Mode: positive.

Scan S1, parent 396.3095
over 20%: 236.2374 [C16H30N+]; 396.3122 [precursor]. 5 to 20%: 95.0868; 237.2399; 317.2477 [C21H33O2+ loss of C2H9NO2]. up to 5%: 81.0685; 121.1012; 123.1156; 135.1153; 149.1342; 193.1203; 219.2092; 359.2140; 378.2970; 394.2665.
-> The ion is C23H42NO4+. This scan alone may not settle the call. Estimated probability 0.92. RT = 5.0 min

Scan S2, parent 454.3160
over 20%: 294.2420 [C18H32NO2+]. 5 to 20%: 95.0842; 141.0656; 248.2362 [C17H30N+]; 295.2457; 334.2730 [C21H36NO2+]; 336.2882 [C21H38NO2+]; 454.3175 [precursor]. up to 5%: 109.0974; 114.0542; 121.1016; 122.1024; 133.1017; 135.1164 [C10H15+]; 149.0975; 162.1379; 165.0894; 173.1298; 177.0919; 217.1584; 249.2460; 276.1569; 285.1485; 296.2524; 337.2930; 414.4751; 445.2331; 452.3503.
-> Ion formula probably C25H44NO6+. Estimated probability 0.63. RT = 5.0 min

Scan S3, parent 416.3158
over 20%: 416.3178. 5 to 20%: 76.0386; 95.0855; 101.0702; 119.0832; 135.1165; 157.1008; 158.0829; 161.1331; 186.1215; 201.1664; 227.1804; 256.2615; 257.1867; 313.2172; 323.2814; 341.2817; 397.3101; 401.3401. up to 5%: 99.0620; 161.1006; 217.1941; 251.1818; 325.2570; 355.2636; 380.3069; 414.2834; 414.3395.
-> Ion formula probably C26H42NO3+. RT = 5.1 min

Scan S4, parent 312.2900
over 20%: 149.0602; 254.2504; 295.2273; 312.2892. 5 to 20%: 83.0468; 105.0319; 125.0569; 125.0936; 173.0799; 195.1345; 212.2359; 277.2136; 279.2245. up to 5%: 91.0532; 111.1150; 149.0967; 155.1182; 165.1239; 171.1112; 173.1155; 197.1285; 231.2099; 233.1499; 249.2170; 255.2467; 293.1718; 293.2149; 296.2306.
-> The ion is C19H38NO2+. RT = 5.1 min

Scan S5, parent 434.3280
over 20%: 323.2738 [C24H35+]; 341.2806; 416.3141 [C26H42NO3+ loss of H2O]; 417.3202. 5 to 20%: 76.0396 [C2H6NO2+]; 81.0714; 119.0859 [C9H11+]; 121.1025; 133.1045; 135.1176 [C10H15+]; 147.1155; 159.1173 [C12H15+]; 161.1331 [C12H17+]; 173.1299; 177.1259; 189.1658; 213.1681; 215.1752; 227.1877; 229.1958 [C17H25+]; 281.2311; 324.2832; 331.2250 [C21H31O3+]; 334.2724 [C21H36NO2+]; 342.2790 [C23H36NO+ loss of C3H8O3]; 418.3265; 432.3034; 434.3250 [precursor].
-> Ion formula probably C26H44NO4+. Another ion of the same compound would help confirm this. Estimated probability 0.62. RT = 5.1 min

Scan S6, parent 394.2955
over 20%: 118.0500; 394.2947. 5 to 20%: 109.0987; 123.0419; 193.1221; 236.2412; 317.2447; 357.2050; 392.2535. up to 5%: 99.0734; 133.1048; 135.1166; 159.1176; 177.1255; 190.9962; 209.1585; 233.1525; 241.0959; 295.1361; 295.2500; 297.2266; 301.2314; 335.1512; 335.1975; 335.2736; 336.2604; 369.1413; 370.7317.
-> Ion formula probably C23H40NO4+. RT = 5.1 min

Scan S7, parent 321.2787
over 20%: 81.0688 [C6H9+]; 95.0851 [C7H11+]; 109.1018 [C8H13+]; 303.2668 [C21H35O+ loss of H2O]; 321.2774 [precursor]. 5 to 20%: 79.0535 [C6H7+]; 87.0438 [C4H7O2+]; 97.1009 [C7H13+]; 107.0835; 113.0617; 119.0847 [C9H11+]; 121.1008 [C9H13+]; 123.1165 [C9H15+]; 131.0848 [C10H11+]; 133.1023; 135.1144; 137.1311; 145.1012 [C11H13+]; 147.1185; 149.1322 [C11H17+]; 151.1489; 159.1178; 163.1493; 245.2224; 247.2439; 285.2596; 286.2597; 304.2603.
-> Tentatively the lipid FA 21:3 (C21H36O2, [M+H]+). Estimated probability 0.55. RT = 5.2 min

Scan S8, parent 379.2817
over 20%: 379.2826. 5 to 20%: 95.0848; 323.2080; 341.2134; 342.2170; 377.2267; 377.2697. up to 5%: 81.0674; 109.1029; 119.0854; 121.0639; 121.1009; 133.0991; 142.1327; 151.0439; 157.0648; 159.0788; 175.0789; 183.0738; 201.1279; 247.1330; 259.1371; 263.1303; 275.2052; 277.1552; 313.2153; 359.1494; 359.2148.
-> Small ions: 121.1009 C9H13+, 119.0854 C9H11+, 95.0848 C7H11+. RT = 5.2 min

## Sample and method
Organism: Homo sapiens
MS platform: maXis
Run details: material: feces
Data set: Danone fermentation study
Keywords: fecal, fermentation, fermented foods
